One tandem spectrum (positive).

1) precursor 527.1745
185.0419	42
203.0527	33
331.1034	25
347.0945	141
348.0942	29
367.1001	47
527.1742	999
Tentative composition C22H32NaO13+. Observed at 1.5 min.
Peaks: 527.1742 C22H32NaO13+ (precursor) | 331.1034 C14H19O9+ (loss of C8H13NaO4) | 203.0527 C6H12NaO6+ | 185.0419 C6H10NaO5+

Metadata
Source given for the study: food metagenome
Acquired on: maXis
Sample metadata: setting: solid material, frozen; extract: ethanol-water (19:1); method: C18 reverse phase UHPLC, ESI positive, Bruker maXis impact HD; material: Orange_peel; food category: food_source_plant
Project: GFOP - Food - Beverage - Data set 1
Tags: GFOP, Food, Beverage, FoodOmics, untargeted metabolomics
